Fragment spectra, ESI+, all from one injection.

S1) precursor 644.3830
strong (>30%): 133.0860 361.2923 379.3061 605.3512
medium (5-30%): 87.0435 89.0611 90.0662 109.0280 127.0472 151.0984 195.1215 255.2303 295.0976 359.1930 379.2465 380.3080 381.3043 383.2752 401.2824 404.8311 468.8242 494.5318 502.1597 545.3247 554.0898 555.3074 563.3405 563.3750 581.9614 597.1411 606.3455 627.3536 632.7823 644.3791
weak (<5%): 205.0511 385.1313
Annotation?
Precursor loses NH3 to 627.3536. Low-mass fragments fit 87.0435 C4H7O2+. Elutes at 4.6 min.

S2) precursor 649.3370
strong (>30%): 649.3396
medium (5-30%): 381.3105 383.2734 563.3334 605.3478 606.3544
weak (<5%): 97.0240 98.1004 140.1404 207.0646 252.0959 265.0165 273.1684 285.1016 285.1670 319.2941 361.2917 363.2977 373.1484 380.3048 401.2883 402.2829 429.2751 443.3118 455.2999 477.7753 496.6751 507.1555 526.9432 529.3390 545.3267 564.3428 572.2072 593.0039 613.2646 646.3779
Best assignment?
Precursor loses CO2 to 605.3478, C3H2O3 to 563.3334. Elutes at 4.6 min.

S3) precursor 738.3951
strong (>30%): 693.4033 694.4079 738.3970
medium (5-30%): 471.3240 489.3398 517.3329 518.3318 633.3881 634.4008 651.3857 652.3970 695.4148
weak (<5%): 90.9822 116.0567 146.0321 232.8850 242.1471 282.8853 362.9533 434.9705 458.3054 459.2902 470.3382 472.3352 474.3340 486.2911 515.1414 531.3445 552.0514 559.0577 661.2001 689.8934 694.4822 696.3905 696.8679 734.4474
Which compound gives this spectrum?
Tentative composition C43H53N4O7+. What was isolated is the M+1 isotope of that ion. Elutes at 4.8 min.

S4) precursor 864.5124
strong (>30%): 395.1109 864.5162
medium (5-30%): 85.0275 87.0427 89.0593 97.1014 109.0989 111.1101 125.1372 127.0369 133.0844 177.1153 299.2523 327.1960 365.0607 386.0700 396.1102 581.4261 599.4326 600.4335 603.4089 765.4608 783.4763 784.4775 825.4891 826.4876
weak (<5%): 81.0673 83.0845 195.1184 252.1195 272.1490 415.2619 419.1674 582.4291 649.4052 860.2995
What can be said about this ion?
Low-mass fragments fit 97.1014 C7H13+, 89.0593 C4H9O2+, 87.0427 C4H7O2+, 83.0845 C6H11+. Commonly read as 89.0593 (polyethylene glycol unit), though other structures fit. Elutes at 4.9 min.

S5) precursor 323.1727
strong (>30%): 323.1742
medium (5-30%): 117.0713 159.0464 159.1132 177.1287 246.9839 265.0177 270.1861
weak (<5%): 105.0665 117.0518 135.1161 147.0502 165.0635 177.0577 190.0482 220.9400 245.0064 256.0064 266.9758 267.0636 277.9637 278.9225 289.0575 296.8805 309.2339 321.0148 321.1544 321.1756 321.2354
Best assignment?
Tentative composition C20H23N2O2+. This scan alone may not settle the call. Elutes at 5.5 min.

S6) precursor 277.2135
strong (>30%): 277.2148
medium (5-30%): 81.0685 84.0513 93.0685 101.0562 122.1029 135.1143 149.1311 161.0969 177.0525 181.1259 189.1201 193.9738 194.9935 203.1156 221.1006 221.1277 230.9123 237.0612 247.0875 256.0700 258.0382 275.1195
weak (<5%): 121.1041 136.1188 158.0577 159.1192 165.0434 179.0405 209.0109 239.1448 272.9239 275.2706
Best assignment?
Ion formula C18H29O2+; adduct and structure open. This scan alone may not settle the call. Elutes at 6.8 min.

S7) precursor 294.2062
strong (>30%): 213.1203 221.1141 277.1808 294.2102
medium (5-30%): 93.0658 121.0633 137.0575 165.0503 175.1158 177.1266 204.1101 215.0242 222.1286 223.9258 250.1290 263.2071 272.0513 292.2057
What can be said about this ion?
Ion formula C17H28NO3+; adduct and structure open. Elutes at 6.9 min.

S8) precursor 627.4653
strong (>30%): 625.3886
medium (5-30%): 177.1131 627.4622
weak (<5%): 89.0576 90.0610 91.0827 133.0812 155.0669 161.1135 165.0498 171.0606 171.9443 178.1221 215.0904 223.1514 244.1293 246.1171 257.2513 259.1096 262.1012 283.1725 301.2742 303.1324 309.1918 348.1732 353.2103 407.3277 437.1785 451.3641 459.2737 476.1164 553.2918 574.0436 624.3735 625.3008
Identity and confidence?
Tentative composition C32H67O11+. Another ion of the same compound would help confirm this. Much of the strong signal is not assigned to this ion. Elutes at 8.4 min.

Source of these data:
Source: Citrus sinensis
Instrument: maXis 4G
Extract: ethanol (100%)
Material: leaf
Dataset: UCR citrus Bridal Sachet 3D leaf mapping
